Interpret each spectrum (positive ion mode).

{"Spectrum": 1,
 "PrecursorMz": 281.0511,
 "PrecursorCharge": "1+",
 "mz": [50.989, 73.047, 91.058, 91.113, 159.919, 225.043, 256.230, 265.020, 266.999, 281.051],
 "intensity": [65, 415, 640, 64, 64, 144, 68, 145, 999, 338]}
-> Likely siloxane background ion. Confidence 0.95. Observed at 349 s.

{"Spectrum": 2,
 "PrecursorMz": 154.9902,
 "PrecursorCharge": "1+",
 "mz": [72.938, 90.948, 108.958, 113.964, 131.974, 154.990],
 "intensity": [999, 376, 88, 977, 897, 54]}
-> Likely inorganic or metal-containing ion. Confidence 0.80. Observed at 356 s.

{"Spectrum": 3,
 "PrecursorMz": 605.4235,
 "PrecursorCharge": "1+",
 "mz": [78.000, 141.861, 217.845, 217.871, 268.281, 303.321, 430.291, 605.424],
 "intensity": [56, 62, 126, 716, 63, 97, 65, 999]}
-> Composition C30H62NaO10+; not identified further. This ion alone may not settle the call. Observed at 352 s.

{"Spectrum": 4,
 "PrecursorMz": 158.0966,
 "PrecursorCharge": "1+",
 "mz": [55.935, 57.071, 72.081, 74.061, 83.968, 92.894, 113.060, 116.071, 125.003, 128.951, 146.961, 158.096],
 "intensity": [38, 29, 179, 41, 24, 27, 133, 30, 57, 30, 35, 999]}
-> Ion formula probably C11H12N+. May be an in-source fragment. Observed at 346 s.

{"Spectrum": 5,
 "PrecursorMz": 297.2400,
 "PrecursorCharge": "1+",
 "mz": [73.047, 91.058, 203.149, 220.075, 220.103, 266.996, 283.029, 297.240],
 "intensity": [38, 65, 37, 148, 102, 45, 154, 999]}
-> Likely siloxane background ion. A better scan would help confirm this. Confidence 0.93. Observed at 357 s.

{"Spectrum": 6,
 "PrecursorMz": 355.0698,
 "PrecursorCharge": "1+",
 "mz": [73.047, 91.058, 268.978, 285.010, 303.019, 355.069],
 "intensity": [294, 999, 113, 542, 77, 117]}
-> Likely siloxane background ion. Confidence 0.95. Observed at 350 s.

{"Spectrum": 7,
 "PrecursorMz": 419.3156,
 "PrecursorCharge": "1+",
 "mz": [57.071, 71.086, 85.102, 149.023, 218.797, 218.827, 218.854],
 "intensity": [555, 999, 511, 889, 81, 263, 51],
 "label": ["C4H9+", "C5H11+", "C6H13+", "C8H5O3+", "", "", ""]}
-> C26H43O4+; most likely C26H42O4 as [M+H]+. No structure assigned. Likely class: Benzene and substituted derivatives. Confidence 0.96. Observed at 342 s.
Candidates for C26H42O4 [M+H]+, with the chance of each: Diisononyl phthalate, CC(C)CCCCCCOC(=O)c1ccccc1C(=O)OCCCCCCC(C)C 0.30; Bis(3,5,5-trimethylhexyl) phthalate, CC(CCOC(=O)c1ccccc1C(=O)OCCC(C)CC(C)(C)C)CC(C)(C)C 0.05; bis(2,4-dimethylheptyl) benzene-1,2-dicarboxylate, CCCC(C)CC(C)COC(=O)c1ccccc1C(=O)OCC(C)CC(C)CCC 0.03; not listed 0.62

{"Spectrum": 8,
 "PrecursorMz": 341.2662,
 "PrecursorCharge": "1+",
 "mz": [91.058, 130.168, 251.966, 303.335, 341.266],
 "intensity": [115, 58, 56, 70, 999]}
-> Composition C18H38NaO4+; not identified further. This ion alone may not settle the call. Observed at 355 s.

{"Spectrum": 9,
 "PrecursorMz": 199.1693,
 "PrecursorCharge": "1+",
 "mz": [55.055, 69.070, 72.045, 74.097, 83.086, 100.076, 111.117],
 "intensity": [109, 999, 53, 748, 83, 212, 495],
 "label": ["C4H7+ (loss of C8H16O2)", "C5H9+ (loss of C7H14O2)", "", "", "C6H11+ (loss of C6H12O2)", "", "C8H15+ (loss of C4H8O2)"]}
-> C12H23O2+; most likely C12H22O2 as [M+H]+. No structure assigned. Confidence 0.87. Observed at 359 s.

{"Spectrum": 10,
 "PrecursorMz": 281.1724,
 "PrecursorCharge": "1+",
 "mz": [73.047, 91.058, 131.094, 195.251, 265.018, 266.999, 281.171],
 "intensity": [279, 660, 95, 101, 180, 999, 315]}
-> Likely siloxane background ion. Confidence 0.95. Observed at 347 s.

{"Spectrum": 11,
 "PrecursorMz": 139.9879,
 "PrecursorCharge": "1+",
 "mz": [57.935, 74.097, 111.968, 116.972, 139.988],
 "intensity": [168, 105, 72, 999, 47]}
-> Likely inorganic or metal-containing ion. Confidence 0.80. Observed at 362 s.

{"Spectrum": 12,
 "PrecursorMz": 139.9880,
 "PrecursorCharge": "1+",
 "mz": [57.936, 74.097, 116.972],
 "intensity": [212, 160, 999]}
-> Likely inorganic or metal-containing ion. A better scan would help confirm this. Confidence 0.78. Observed at 340 s.

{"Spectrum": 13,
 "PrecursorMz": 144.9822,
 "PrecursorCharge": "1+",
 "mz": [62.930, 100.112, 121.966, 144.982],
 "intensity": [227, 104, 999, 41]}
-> Likely inorganic or metal-containing ion. Confidence 0.80. Observed at 360 s.

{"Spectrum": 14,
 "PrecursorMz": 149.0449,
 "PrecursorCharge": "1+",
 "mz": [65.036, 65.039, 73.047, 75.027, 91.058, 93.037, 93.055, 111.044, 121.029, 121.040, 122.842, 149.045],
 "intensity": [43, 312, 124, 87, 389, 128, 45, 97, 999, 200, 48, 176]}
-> Formula: undetermined. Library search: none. Observed at 353 s.

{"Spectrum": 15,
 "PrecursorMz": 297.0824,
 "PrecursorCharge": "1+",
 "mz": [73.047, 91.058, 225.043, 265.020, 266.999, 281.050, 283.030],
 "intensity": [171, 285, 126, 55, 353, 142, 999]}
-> Likely iron adduct ion: FeC10H25O4S+. Confidence 0.68. Observed at 350 s.

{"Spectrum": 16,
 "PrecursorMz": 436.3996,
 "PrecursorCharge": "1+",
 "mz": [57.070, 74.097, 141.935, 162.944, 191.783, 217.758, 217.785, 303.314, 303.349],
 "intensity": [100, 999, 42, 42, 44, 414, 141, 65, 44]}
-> Formula: undetermined. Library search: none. Observed at 354 s.

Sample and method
Mass spectrometer: Q Exactive HF
Sample: run type: blank; method: C18 LC-MS positive mode, Q Exactive HF, DDA
Title: Botrytis-Bacillus - Interaction
